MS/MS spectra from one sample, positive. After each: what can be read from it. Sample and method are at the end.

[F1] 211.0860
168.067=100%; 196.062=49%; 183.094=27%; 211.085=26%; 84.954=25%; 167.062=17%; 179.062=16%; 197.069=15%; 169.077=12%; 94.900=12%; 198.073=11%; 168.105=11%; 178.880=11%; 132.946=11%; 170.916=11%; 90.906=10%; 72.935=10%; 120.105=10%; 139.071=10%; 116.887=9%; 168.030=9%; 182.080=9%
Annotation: Likely formula C13H10N2O ([M+H]+, ion C13H11N2O+). tR 1.0 min.

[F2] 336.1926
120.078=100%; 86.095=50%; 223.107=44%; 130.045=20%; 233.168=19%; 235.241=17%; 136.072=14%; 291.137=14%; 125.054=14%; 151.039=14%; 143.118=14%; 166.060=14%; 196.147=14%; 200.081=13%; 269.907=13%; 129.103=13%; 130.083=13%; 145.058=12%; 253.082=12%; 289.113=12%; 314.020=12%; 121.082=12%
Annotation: Ion formula probably C17H26N3O4+. tR 3.0 min.

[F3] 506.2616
228.132=100% = C10H18N3O3+; 116.067=95%; 136.073=68%; 117.100=53%; 211.105=46%; 279.136=40%; 229.138=24%; 200.140=22% = C9H18N3O2+; 391.193=19%; 264.130=17% = C8H18N5O5+; 312.767=15%; 155.084=14% = C12H11+; 342.147=14%; 198.059=14%; 267.142=14%; 147.047=14%; 131.080=13% = C5H11N2O2+; 186.169=13%; 266.931=13%; 270.875=13%; 115.087=13% = C5H11N2O+; 194.081=13% = C10H12NO3+
Annotation: Ion formula probably C24H36N5O7+. tR 3.1 min.
Chance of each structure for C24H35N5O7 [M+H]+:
  CC(C)C(NC(=O)C(CCC(N)=O)NC(=O)C(N)Cc1ccc(O)cc1)C(=O)N1CCCC1C(=O)O, p=0.08
  CC(C)CC(NC(=O)C(CC(N)=O)NC(=O)C(N)Cc1ccc(O)cc1)C(=O)N1CCCC1C(=O)O, p=0.05
  CCC(C)C(NC(=O)C(N)CC(N)=O)C(=O)NC(Cc1ccc(O)cc1)C(=O)N1CCCC1C(=O)O (in silico), p=0.03
  other, p=0.84

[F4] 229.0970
183.091=100% = C12H11N2+ (CH2O2 lost); 115.053=36% = C9H7+ (C4H6N2O2 lost); 168.070=22%; 182.086=18%; 142.064=16% = C10H8N+ (C3H5NO2 lost); 184.094=14%; 185.067=11%; 129.067=10%; 139.057=10%; 143.073=9%; 117.053=9%; 96.081=9%; 130.066=9%; 141.061=9%; 89.033=9% = C2H5N2O2+ (C11H8 lost); 146.051=8%; 157.086=8%; 159.098=8%; 167.076=8%; 198.910=8%; 110.065=7%; 154.061=7%
Annotation: Likely formula C13H12N2O2 ([M+H]+, ion C13H13N2O2+). tR 3.1 min.

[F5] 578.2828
231.098=100% = C9H15N2O5+; 136.074=53%; 185.126=34%; 232.098=18% = C13H14NO3+; 91.056=16%; 87.062=14%; 233.104=14%; 262.127=14%; 101.072=13%; 268.170=12% = C18H22NO+; 470.261=12%; 88.036=12%; 295.188=11%; 361.143=11%; 394.163=11% = C18H24N3O7+ (C9H16N2O2 lost); 171.086=11%; 189.096=11%; 157.133=11% = C8H17N2O+; 154.896=10%; 158.132=10%; 255.059=10%; 438.791=10%
Annotation: Ion formula probably C27H40N5O9+. This scan alone may not settle the call. tR 3.1 min.

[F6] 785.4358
359.155=100%; 328.231=20%; 409.280=20%; 360.158=19%; 300.156=19%; 310.213=19% = C16H28N3O3+; 785.444=18% = C35H61N8O12+ precursor; 399.294=17%; 296.186=15%; 173.121=14%; 556.547=14%; 755.406=14% = C34H57N7O12+•; 493.013=14%; 715.349=14%; 227.117=13% = C14H15N2O+; 329.284=13% = C23H37O+; 395.891=13%; 244.092=13%; 169.073=12%; 374.164=12%; 372.152=12%; 410.282=12%
Annotation: Likely formula C35H60N8O12 ([M+H]+, ion C35H61N8O12+). This scan alone may not settle the call. tR 3.4 min.

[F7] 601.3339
203.102=100% = C8H15N2O4+; 300.171=58% = C17H22N3O2+; 272.173=42%; 141.102=34% = C7H13N2O+; 187.084=27%; 130.063=23%; 204.106=18%; 301.173=15%; 302.175=12%; 243.135=9%; 400.241=8% = C19H34N3O6+; 197.125=7% = C5H17N4O4+; 399.239=7%; 217.119=6%; 212.131=6%; 159.094=6%; 368.109=5% = C20H18NO6+; 339.232=5% = C23H31O2+; 198.131=5%; 282.181=5% = C14H24N3O3+; 137.081=5%; 270.178=5% = C8H24N5O5+
Annotation: Likely formula C30H44N6O7 ([M+H]+, ion C30H45N6O7+). This scan alone may not settle the call. tR 3.8 min.
Chance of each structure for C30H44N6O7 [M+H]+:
  CC(C)CC(N)C(=O)NC(Cc1c[nH]c2ccccc12)C(=O)NC(C(=O)N1CCCC1C(=O)NC(CO)C(=O)O)C(C)C (in silico), p=0.12
  CCC(C)C(N)C(=O)NC(Cc1c[nH]c2ccccc12)C(=O)NC(C(=O)N1CCCC1C(=O)NC(CO)C(=O)O)C(C)C (in silico), p=0.04
  other, p=0.84

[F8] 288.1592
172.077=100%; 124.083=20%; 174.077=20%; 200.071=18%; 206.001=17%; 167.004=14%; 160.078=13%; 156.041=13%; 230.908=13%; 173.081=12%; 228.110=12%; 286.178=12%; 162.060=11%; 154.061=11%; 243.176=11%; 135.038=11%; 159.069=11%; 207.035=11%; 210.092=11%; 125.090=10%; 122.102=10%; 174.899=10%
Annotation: Likely formula C17H21NO3 ([M+H]+, ion C17H22NO3+). Much of the strong signal is not assigned to this ion. tR 5.0 min.

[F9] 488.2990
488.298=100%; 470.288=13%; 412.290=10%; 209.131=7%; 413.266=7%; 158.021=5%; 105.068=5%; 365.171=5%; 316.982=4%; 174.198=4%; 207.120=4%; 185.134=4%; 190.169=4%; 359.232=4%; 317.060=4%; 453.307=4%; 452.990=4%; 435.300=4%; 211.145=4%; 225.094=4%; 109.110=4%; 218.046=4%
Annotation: Likely formula C26H43NO6 ([M+Na]+, ion C26H43NNaO6+). tR 5.0 min.

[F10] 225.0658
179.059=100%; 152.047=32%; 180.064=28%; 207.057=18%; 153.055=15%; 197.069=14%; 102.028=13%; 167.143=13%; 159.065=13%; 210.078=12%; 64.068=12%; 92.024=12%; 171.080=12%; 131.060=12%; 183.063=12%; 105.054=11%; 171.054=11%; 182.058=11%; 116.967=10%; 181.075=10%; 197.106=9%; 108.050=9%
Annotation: Tentatively phenazine-1-carboxylic acid, O=C(O)c1cccc2nc3ccccc3nc12 (C13H8N2O2, [M+H]+). Much of the strong signal is not assigned to this ion. tR 5.1 min.

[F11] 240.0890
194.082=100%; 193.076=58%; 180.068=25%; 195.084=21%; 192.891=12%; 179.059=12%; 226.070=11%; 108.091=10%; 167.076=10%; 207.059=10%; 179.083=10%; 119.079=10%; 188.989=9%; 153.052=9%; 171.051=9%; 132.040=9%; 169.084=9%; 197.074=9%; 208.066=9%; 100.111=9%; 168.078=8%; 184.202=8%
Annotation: Losses from the precursor: C2H4O2 to 180.068. Fragments with one fitting formula: 100.111 C6H14N+. Formula: undetermined. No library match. tR 5.1 min.

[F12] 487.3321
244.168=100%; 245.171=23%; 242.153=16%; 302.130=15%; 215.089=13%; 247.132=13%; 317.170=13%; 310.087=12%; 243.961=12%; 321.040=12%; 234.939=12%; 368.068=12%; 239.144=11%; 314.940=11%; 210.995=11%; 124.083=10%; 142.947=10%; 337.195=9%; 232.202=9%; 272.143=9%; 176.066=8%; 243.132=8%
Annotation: Ion formula probably C32H43N2O2+. Much of the strong signal is not assigned to this ion. tR 5.4 min.

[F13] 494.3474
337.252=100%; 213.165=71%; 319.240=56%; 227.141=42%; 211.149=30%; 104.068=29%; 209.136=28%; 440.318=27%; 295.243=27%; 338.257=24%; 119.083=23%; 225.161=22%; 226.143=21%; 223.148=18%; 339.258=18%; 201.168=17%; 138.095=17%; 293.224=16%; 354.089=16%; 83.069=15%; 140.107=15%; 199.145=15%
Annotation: Likely formula C28H47NO6 ([M+H]+, ion C28H48NO6+). Much of the strong signal is not assigned to this ion. tR 5.6 min.

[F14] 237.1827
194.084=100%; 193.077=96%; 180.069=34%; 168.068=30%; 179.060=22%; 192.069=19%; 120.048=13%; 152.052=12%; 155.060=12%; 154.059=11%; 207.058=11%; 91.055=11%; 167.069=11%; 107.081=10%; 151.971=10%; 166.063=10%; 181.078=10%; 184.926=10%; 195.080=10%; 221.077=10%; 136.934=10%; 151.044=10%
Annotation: Formula: undetermined. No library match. tR 5.9 min.

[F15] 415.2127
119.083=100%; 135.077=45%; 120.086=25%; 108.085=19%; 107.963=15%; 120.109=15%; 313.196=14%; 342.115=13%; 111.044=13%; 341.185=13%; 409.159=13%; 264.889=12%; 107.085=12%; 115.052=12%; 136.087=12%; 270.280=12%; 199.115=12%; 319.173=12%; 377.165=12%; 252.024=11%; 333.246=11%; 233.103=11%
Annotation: Ion formula probably C24H31O6+. This scan alone may not settle the call. Much of the strong signal is not assigned to this ion. tR 6.2 min.

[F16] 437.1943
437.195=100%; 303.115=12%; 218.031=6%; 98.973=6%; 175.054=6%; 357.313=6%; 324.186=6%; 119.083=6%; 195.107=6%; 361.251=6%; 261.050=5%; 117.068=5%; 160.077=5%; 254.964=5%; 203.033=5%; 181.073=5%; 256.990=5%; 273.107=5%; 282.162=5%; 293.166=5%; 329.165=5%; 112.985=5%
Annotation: Ion formula probably C24H30NaO6+. tR 6.2 min.

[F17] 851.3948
437.194=100%; 438.195=41%; 439.198=11%; 808.001=5%; 250.269=5%; 293.193=5% = C14H29O6+; 538.248=4%; 119.079=4%; 240.000=4%; 587.821=4%; 442.216=4%; 538.013=4%; 282.149=4%; 438.300=3%; 438.263=3%; 302.341=3%; 438.870=3%; 619.005=3%; 720.297=3%; 759.296=3%; 521.143=3%; 310.245=3%
Annotation: Ion formula probably C48H60NaO12+. This scan alone may not settle the call. tR 6.2 min.

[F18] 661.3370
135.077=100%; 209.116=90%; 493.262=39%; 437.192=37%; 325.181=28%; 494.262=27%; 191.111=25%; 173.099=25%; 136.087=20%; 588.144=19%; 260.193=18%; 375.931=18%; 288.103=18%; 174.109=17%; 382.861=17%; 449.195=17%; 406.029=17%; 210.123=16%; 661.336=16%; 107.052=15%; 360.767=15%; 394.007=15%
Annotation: Ion formula probably C39H49O9+. Much of the strong signal is not assigned to this ion. tR 6.2 min.

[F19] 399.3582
296.295=100% = C19H38NO+ (C4H9NO2 lost); 297.297=23%; 379.314=12%; 109.099=9%; 296.134=8%; 291.905=8%; 81.066=8%; 212.070=8%; 183.114=7%; 74.039=7%; 195.130=7%; 356.191=7%; 179.101=7%; 313.161=7%; 107.050=7% = C7H7O+; 190.098=7%; 201.128=7% = C14H17O+ (C9H30N2O2 lost); 267.142=7%; 163.130=6%; 360.340=6%; 265.076=6%; 151.068=6%
Annotation: Likely formula C23H46N2O3 ([M+H]+, ion C23H47N2O3+). tR 6.7 min.
Chance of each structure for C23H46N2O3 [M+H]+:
  pendecamaine, CCCCCCCCCCCCCCCC(=O)NCCC[N+](C)(C)CC(=O)[O-], p=0.49
  other, p=0.51

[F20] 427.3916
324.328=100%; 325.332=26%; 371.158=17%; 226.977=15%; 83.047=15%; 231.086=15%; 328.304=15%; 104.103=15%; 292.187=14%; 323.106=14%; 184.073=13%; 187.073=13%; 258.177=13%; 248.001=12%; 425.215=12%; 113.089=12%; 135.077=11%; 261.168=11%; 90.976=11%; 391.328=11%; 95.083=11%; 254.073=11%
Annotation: Ion formula probably C25H51N2O3+. This scan alone may not settle the call. Much of the strong signal is not assigned to this ion. tR 6.9 min.

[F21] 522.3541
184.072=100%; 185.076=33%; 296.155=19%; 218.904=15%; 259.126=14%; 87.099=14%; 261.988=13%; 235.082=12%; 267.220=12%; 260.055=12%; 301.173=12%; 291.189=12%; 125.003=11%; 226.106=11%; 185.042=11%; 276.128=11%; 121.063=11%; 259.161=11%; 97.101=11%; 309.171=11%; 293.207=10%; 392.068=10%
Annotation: Ion formula probably C26H53NO7P+. tR 6.9 min.

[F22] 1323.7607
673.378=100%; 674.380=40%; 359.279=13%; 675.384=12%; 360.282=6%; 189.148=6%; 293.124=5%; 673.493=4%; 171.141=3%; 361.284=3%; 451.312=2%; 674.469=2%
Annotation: Ion formula probably C64H116NaO26+. Another ion of the same compound would help confirm this. Much of the strong signal is not assigned to this ion. tR 7.0 min.

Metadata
Organism: Pseudomonas aeruginosa
Acquired on: maXis
This injection: treatment: bicarbonate; strain: PAO1
Title: Bicarbonate and Pseudomonas 3D
Accession: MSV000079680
